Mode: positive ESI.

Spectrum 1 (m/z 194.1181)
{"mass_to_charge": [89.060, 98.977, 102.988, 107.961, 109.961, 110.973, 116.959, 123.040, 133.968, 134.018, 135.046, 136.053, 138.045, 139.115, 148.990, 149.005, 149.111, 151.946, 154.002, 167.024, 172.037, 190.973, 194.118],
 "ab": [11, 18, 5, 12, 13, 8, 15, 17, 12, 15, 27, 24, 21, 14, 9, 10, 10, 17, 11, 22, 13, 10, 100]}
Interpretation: Tentative composition C11H16NO2+. Observed at 5.2 min.

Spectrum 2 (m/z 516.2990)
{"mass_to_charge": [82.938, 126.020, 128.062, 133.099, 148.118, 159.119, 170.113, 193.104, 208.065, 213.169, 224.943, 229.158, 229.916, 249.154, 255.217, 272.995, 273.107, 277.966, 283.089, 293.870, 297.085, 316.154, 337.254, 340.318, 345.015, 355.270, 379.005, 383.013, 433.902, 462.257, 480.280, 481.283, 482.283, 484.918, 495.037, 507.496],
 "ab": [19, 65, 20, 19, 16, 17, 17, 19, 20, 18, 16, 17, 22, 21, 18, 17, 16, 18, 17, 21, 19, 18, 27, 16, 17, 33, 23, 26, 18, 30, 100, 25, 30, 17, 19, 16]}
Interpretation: Composition C26H46NO7S+; not identified further. Observed at 5.3 min.

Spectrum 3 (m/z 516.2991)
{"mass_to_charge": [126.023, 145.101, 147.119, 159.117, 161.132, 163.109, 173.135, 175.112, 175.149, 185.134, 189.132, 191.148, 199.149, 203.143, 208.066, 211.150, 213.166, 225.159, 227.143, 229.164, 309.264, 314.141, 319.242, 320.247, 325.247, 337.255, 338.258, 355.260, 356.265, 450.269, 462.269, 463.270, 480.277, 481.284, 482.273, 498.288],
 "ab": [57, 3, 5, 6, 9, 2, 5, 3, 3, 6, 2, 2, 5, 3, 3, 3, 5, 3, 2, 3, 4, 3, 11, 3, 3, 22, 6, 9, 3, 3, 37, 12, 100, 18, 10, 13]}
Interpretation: Composition C26H46NO7S+; not identified further. This scan alone may not settle the call. Observed at 5.2 min.

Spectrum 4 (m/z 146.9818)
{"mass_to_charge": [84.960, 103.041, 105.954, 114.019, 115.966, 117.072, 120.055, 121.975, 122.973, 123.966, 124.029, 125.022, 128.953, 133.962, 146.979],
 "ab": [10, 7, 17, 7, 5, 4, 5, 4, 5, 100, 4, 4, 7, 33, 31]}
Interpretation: Likely inorganic or metal-containing ion. Observed at 5.5 min.

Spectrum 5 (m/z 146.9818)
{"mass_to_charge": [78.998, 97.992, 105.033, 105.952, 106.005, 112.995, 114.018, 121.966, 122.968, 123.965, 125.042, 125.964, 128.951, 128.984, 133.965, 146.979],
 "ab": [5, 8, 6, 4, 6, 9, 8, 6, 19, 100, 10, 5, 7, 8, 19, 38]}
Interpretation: Likely inorganic or metal-containing ion. Observed at 5.3 min.

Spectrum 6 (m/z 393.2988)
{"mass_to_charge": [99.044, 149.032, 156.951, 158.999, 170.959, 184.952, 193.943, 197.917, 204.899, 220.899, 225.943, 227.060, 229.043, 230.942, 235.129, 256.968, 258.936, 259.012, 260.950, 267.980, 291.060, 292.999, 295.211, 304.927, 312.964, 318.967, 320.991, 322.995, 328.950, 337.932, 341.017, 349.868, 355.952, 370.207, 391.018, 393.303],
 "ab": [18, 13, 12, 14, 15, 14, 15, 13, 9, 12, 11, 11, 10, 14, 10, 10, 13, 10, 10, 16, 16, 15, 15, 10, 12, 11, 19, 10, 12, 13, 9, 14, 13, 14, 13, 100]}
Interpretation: Tentative composition C22H42NaO4+. Another ion of the same compound would help confirm this. Much of the strong signal is not assigned to this ion. Observed at 5.4 min.

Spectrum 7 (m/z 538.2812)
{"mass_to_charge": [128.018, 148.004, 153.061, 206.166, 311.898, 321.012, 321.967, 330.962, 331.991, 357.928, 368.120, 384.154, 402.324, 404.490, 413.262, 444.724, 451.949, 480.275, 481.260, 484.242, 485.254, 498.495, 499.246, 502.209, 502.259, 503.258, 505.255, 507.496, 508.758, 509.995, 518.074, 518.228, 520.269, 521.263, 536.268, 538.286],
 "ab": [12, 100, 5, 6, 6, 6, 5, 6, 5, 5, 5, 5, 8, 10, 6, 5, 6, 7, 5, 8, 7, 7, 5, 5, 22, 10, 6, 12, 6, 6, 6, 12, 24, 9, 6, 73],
 "annotation": ["C5H6NOS+", "", "", "", "", "", "", "", "", "", "", "", "C22H44NO5+", "", "", "", "", "", "C24H42NaO6S+ loss of C2H3NO", "", "", "", "", "", "", "", "", "", "", "", "", "", "", "", "", "C26H45NNaO7S+ (precursor)"]}
Interpretation: Tentatively Taurocholic acid, CC(CCC(=O)NCCS(=O)(=O)O)C1CCC2C3C(O)CC4CC(O)CCC4(C)C3CC(O)C12C or a related isomer (C26H45NO7S, [M+Na]+). Likely class: Steroids and steroid derivatives. Observed at 5.3 min.

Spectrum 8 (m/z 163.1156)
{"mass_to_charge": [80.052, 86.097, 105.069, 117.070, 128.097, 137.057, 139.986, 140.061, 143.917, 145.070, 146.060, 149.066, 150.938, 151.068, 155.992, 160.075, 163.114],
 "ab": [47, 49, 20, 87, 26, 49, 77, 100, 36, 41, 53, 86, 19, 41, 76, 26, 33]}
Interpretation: No confident match or formula. Observed at 5.5 min.

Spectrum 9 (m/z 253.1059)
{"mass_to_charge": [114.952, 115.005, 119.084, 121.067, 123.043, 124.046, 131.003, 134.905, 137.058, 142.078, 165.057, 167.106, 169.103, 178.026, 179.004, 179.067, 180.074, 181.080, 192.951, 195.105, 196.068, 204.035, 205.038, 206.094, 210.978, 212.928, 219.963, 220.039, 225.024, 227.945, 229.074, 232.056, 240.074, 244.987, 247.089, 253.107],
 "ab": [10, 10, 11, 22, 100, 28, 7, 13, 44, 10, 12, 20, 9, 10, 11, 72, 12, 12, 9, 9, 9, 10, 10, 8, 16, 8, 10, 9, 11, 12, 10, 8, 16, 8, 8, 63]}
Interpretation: Neutral losses: C3H2O3 to 167.106. Observed at 5.4 min.

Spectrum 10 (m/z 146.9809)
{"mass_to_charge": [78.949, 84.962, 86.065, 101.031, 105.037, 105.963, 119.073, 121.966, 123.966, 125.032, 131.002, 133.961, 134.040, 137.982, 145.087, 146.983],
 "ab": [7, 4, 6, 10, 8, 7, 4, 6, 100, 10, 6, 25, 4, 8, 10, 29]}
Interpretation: Likely inorganic or metal-containing ion. This scan alone may not settle the call. Observed at 5.4 min.

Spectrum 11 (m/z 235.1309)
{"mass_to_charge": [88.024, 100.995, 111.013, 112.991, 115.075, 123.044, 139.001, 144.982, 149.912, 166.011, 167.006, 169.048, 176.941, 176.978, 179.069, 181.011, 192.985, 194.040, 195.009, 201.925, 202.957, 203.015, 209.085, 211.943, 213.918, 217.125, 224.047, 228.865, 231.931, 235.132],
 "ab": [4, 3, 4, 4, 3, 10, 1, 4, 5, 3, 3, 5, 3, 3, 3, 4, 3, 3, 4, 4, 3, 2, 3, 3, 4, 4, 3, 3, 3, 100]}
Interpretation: Tentative composition C12H20NaO3+. Observed at 5.3 min.

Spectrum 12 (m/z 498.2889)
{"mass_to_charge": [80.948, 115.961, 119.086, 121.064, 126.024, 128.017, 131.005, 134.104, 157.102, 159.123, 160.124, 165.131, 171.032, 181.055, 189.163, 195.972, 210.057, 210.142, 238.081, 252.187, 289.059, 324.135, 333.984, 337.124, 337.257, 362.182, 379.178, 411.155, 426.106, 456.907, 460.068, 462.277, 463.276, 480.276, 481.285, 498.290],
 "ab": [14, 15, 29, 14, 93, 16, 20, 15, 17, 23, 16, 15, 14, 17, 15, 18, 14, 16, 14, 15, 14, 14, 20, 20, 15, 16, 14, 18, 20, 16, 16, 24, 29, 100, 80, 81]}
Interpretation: Ion C26H44NO6S+, likely [M+H]+ of C26H43NO6S; structure open. Observed at 5.3 min.

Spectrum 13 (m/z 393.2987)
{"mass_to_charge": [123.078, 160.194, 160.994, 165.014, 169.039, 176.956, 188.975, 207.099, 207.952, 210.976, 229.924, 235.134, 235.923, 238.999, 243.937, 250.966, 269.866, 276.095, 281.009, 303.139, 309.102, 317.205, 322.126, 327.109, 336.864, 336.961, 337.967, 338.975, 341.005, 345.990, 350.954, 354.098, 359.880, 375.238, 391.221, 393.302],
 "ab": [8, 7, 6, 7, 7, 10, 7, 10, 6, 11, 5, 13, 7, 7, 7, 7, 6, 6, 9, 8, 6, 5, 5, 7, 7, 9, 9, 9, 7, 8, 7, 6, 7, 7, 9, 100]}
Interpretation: Tentative composition C22H42NaO4+. Another ion of the same compound would help confirm this. Observed at 5.3 min.

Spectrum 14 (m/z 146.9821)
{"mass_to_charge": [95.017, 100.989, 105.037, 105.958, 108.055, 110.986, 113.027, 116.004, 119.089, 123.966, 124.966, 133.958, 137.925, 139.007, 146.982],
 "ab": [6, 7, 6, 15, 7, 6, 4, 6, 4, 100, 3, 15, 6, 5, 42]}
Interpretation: Likely inorganic or metal-containing ion. Observed at 5.4 min.

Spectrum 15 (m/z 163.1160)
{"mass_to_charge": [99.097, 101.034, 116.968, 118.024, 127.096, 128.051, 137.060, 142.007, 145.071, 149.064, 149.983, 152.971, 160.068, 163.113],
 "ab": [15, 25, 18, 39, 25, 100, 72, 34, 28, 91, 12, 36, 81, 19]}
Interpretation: Neutral losses: 2 H2O to 127.096. Observed at 5.4 min.

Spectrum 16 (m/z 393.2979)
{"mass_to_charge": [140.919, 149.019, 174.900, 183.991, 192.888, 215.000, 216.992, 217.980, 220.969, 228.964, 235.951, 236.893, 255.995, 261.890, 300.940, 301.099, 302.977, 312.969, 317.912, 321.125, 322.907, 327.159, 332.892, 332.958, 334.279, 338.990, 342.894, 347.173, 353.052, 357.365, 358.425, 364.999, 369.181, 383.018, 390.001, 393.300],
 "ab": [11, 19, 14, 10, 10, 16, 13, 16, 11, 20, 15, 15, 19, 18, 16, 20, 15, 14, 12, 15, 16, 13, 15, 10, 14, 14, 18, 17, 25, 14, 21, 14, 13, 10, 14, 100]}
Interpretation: Tentative composition C22H42NaO4+. Another ion of the same compound would help confirm this. Much of the strong signal is not assigned to this ion. Observed at 5.4 min.

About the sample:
Mass spectrometer: maXis 4G
Study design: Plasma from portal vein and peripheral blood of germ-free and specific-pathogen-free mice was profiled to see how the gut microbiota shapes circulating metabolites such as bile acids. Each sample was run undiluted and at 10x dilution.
Run type: blank
Title: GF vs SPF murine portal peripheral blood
